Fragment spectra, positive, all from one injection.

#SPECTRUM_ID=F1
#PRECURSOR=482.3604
482.3598 / 100 C24H53NO6P+ (precursor)
480.3459 / 20
480.2615 / 4
444.3536 / 3
310.3125 / 4
227.1963 / 3
185.0771 / 4
184.0726 / 28 C5H15NO4P+
181.0228 / 3
166.0638 / 7 C5H13NO3P+
125.0001 / 15 C2H6O4P+
104.1078 / 64 C5H14NO+
86.0969 / 8 C5H12N+
-> Probably LPC O-16:0, C24H52NO6P, as [M+H]+. Estimated probability 0.72. RT = 361 s

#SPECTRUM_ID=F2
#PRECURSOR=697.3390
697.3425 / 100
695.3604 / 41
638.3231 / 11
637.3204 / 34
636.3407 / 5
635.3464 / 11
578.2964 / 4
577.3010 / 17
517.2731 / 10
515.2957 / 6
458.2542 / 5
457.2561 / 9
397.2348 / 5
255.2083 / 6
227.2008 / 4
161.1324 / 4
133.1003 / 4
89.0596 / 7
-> Ion formula probably C33H54NaO14+. A better scan would help confirm this. RT = 363 s

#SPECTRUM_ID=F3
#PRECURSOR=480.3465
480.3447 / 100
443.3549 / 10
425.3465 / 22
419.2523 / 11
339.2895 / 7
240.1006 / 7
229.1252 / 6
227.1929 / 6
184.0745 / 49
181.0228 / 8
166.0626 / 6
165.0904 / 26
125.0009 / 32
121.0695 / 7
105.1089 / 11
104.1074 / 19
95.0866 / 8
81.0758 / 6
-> Ion formula probably C24H51NO6P+. A better scan would help confirm this. RT = 363 s

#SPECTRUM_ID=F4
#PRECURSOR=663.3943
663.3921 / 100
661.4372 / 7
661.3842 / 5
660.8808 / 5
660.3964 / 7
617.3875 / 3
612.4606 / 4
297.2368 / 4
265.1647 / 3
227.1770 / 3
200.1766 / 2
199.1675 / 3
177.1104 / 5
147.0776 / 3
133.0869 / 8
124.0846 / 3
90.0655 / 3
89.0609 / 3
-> Ion formula probably C33H59O13+. A better scan would help confirm this. RT = 363 s

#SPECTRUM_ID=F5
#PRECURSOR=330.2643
330.2632 / 18 C18H36NO4+ (precursor)
328.2767 / 5
315.2224 / 7
313.2556 / 17
312.2548 / 83
237.2285 / 8
236.2504 / 6
196.2147 / 5
177.1643 / 5 C13H21+
164.9828 / 7
149.1316 / 4 C11H17+
148.1002 / 5
139.1123 / 6 C9H15O+
125.1038 / 6
121.0999 / 8
83.0859 / 11 C6H11+
81.0721 / 6
76.0395 / 100 C2H6NO2+
-> [M+H]+ of C18H35NO4; a weak lead is 3-hydroxyhexadecanoyl glycine, CCCCCCCCCCCCCC(O)CC(=O)NCC(=O)O or something close to it. A better scan would help confirm this. Estimated probability 0.54. RT = 364 s.
Candidates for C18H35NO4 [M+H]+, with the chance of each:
  3-hydroxyhexadecanoyl glycine, CCCCCCCCCCCCCC(O)CC(=O)NCC(=O)O, p=27%
  not listed, p=73%

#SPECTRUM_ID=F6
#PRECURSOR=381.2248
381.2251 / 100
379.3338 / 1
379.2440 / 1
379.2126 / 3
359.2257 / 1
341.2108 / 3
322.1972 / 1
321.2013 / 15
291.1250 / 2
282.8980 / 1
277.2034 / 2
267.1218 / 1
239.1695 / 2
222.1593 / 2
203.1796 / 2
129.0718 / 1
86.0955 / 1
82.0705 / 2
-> Ion formula probably C19H34NaO6+. A better scan would help confirm this. RT = 365 s

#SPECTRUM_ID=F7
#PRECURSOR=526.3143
523.2957 / 11
466.2467 / 7
465.2457 / 23
463.2678 / 6
421.2781 / 14
405.2246 / 15 C16H38O9P+
345.2000 / 7
342.3071 / 15
341.3058 / 54 C21H41O3+
260.0516 / 9
203.1801 / 37 C15H23+
200.1732 / 14
199.1699 / 100 C12H23O2+
155.0092 / 7
147.1144 / 7
106.0511 / 11
89.0586 / 10
88.0402 / 14 C3H6NO2+
-> A weak lead: LPS 18:0, C24H48NO9P, [M+H]+. A better scan would help confirm this. Estimated probability 0.64. RT = 366 s

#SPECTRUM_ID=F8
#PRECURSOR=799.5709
799.5775 / 6 C48H79O9+ (precursor)
797.3909 / 9
796.3849 / 10
795.3782 / 7
782.5605 / 6
781.5617 / 13 C48H77O8+ (loss of H2O)
764.5498 / 11
763.5490 / 17 C48H75O7+ (loss of 2 H2O)
746.5457 / 9
745.5392 / 15 C48H73O6+ (loss of 3 H2O)
727.5334 / 7
373.2733 / 13 C24H37O3+
356.2672 / 26
355.2634 / 100 C24H35O2+
337.2521 / 5 C24H33O+
-> [M+H]+ of C48H78O9; a weak lead is CC(CCC(=O)OC1CCC2(C)C(C1)CC(O)C1C2CC(O)C2(C)C(C(C)CCC(=O)O)CCC12)C1CCC2C3C(O)CC4CC(O)CCC4(C)C3CC(O)C12C or something close to it. Estimated probability 0.52. RT = 366 s.
Candidates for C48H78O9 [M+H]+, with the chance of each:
  CC(CCC(=O)OC1CCC2(C)C(C1)CC(O)C1C2CC(O)C2(C)C(C(C)CCC(=O)O)CCC12)C1CCC2C3C(O)CC4CC(O)CCC4(C)C3CC(O)C12C, p=29%
  CC(CCC(=O)OC(=O)CCC(C)C1CCC2C3C(O)CC4CC(O)CCC4(C)C3CC(O)C12C)C1CCC2C3C(O)CC4CC(O)CCC4(C)C3CC(O)C12C, p=7%
  not listed, p=64%

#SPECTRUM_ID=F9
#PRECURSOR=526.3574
526.3566 / 40 C29H52NO5S+ (precursor)
524.2942 / 16
523.2898 / 21
508.3040 / 10
465.2434 / 24
421.2707 / 31
354.3034 / 10
342.3098 / 14
341.3043 / 91 C21H41O3+
204.1856 / 10
203.1792 / 20 C15H23+
199.1691 / 100 C12H23O2+
177.1117 / 10
165.0903 / 9 C10H13O2+
133.0883 / 12
106.0507 / 12 C3H8NO3+
89.0601 / 14
88.0394 / 17 C3H6NO2+
-> Ion formula probably C29H52NO5S+. The call may need more than this one scan. Estimated probability 0.57. RT = 366 s

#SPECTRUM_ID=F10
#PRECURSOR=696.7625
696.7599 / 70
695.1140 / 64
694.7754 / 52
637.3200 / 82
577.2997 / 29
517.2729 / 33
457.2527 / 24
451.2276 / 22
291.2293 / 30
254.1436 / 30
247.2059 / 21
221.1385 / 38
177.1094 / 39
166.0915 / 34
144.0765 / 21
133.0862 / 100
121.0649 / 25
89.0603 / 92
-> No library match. Formula: undetermined. Small ions: 144.0765 C5H10N3O2+, 121.0649 C8H9O+, 89.0603 C4H9O2+. Commonly read as 89.0603 (polyethylene glycol unit), though other structures fit. RT = 367 s

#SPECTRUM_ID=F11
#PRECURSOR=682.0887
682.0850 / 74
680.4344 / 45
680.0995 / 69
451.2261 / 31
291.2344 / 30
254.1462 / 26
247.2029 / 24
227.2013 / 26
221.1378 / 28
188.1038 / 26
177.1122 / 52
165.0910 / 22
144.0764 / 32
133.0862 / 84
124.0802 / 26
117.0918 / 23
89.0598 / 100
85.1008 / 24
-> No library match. Formula: undetermined. Small ions: 144.0764 C5H10N3O2+, 89.0598 C4H9O2+, 85.1008 C6H13+. Commonly read as 89.0598 (polyethylene glycol unit), though other structures fit. RT = 368 s

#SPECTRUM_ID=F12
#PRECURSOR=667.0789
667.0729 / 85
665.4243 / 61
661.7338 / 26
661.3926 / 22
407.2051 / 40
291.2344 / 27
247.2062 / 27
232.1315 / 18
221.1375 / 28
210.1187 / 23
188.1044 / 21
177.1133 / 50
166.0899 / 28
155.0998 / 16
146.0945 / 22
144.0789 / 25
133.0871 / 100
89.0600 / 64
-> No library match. Formula: undetermined. Small ions: 89.0600 C4H9O2+. Commonly read as 89.0600 (polyethylene glycol unit), though other structures fit. RT = 368 s

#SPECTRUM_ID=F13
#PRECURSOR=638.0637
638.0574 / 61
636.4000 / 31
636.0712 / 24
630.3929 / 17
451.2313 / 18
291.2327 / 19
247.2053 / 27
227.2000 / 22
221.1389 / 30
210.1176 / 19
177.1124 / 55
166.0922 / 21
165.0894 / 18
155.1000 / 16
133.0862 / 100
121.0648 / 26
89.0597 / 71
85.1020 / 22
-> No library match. Formula: undetermined. Small ions: 121.0648 C8H9O+, 89.0597 C4H9O2+. Commonly read as 89.0597 (polyethylene glycol unit), though other structures fit. RT = 369 s

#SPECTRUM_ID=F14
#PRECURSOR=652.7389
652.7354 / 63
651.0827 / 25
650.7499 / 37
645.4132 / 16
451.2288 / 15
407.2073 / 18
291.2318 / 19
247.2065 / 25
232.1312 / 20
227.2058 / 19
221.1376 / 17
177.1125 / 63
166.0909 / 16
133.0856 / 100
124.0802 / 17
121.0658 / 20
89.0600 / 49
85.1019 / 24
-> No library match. Formula: undetermined. Small ions: 89.0600 C4H9O2+. Commonly read as 89.0600 (polyethylene glycol unit), though other structures fit. RT = 369 s

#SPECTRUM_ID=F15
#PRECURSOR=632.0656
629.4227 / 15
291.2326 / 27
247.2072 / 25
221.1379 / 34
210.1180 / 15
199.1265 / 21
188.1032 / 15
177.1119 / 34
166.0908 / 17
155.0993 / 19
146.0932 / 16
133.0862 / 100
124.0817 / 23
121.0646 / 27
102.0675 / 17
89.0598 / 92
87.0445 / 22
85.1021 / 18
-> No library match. Formula: undetermined. Small ions: 121.0646 C8H9O+, 89.0598 C4H9O2+, 87.0445 C4H7O2+. Commonly read as 89.0598 (polyethylene glycol unit), though other structures fit. RT = 369 s

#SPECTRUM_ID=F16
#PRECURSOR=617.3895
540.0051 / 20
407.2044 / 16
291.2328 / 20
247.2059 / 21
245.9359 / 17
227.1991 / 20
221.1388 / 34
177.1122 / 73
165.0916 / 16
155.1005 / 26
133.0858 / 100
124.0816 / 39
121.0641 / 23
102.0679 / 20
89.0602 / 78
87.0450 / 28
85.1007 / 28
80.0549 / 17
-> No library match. Formula: undetermined. Small ions: 165.0916 C10H13O2+, 89.0602 C4H9O2+, 85.1007 C6H13+. Commonly read as 89.0602 (polyethylene glycol unit), though other structures fit. RT = 369 s

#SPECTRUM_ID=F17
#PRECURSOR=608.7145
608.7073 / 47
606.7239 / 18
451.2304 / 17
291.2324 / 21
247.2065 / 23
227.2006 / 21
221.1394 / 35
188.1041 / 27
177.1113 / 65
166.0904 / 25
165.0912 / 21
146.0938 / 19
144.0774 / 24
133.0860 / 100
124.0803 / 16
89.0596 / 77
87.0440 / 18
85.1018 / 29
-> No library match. Formula: undetermined. Small ions: 89.0596 C4H9O2+, 87.0440 C4H7O2+, 85.1018 C6H13+. Commonly read as 89.0596 (polyethylene glycol unit), though other structures fit. RT = 369 s

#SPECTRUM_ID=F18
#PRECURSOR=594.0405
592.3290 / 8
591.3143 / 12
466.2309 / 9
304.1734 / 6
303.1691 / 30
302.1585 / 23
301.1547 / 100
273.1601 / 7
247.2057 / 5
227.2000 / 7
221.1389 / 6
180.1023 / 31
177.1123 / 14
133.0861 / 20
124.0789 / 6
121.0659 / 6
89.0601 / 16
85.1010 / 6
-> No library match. Formula: undetermined. Small ions: 89.0601 C4H9O2+, 85.1010 C6H13+. Commonly read as 89.0601 (polyethylene glycol unit), though other structures fit. RT = 370 s

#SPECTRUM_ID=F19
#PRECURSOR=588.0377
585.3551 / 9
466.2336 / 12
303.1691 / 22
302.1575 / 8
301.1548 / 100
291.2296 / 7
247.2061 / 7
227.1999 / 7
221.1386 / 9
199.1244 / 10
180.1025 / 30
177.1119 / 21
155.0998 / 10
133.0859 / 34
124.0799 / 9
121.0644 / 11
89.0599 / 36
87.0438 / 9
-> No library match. Formula: undetermined. Small ions: 89.0599 C4H9O2+, 87.0438 C4H7O2+. Commonly read as 89.0599 (polyethylene glycol unit), though other structures fit. RT = 370 s

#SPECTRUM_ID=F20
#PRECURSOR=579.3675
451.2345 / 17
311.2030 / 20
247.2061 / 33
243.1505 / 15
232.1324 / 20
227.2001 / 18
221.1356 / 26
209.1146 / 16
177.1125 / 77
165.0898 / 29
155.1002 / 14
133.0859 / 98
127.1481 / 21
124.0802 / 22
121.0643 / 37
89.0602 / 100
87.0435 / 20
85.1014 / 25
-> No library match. Formula: undetermined. Small ions: 127.1481 C9H19+, 89.0602 C4H9O2+, 87.0435 C4H7O2+, 85.1014 C6H13+. Commonly read as 89.0602 (polyethylene glycol unit), though other structures fit. RT = 370 s

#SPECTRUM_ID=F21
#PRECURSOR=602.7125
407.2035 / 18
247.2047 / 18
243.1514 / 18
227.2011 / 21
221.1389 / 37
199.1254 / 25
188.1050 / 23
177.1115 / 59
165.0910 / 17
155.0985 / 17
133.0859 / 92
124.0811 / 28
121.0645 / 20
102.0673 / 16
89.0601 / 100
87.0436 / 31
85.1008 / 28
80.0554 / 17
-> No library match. Formula: undetermined. Small ions: 121.0645 C8H9O+, 89.0601 C4H9O2+, 87.0436 C4H7O2+, 85.1008 C6H13+. Commonly read as 89.0601 (polyethylene glycol unit), though other structures fit. RT = 370 s

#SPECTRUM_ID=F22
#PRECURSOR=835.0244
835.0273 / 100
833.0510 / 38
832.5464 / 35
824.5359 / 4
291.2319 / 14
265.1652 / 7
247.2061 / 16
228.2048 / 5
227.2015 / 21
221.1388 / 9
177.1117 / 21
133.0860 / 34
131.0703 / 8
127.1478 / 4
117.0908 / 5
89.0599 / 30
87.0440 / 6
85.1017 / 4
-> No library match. Formula: undetermined. Small ions: 131.0703 C6H11O3+, 127.1478 C9H19+, 117.0908 C6H13O2+, 89.0599 C4H9O2+, 87.0440 C4H7O2+, 85.1017 C6H13+. Commonly read as 89.0599 (polyethylene glycol unit), though other structures fit. RT = 370 s

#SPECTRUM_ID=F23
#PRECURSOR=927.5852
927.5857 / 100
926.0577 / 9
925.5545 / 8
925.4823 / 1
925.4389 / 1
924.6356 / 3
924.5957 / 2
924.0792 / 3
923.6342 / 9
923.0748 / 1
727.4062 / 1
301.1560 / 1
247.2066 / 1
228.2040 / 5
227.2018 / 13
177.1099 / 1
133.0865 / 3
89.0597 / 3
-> Ion formula probably C44H88NaO18+. A better scan would help confirm this. RT = 370 s

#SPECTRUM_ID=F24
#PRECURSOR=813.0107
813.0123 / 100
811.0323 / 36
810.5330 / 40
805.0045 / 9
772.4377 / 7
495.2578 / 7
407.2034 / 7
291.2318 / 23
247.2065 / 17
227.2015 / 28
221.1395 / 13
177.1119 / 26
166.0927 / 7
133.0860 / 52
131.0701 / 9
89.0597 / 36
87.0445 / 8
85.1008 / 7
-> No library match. Formula: undetermined. Small ions: 131.0701 C6H11O3+, 89.0597 C4H9O2+, 87.0445 C4H7O2+, 85.1008 C6H13+. Commonly read as 89.0597 (polyethylene glycol unit), though other structures fit. RT = 371 s

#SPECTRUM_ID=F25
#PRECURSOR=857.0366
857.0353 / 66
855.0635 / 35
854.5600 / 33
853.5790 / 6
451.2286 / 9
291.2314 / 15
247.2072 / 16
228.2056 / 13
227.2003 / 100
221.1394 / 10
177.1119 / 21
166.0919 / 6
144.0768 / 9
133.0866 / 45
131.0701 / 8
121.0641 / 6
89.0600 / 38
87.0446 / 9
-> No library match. Formula: undetermined. Small ions: 144.0768 C5H10N3O2+, 131.0701 C6H11O3+, 89.0600 C4H9O2+, 87.0446 C4H7O2+. Commonly read as 89.0600 (polyethylene glycol unit), though other structures fit. RT = 371 s

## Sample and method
Species: Homo sapiens
Mass spectrometer: maXis
Study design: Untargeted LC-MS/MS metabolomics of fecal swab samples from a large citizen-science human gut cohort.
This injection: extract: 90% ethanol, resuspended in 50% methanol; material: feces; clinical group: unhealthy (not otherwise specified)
Dataset: AmericanGut3K dataset
Keywords: Fecal
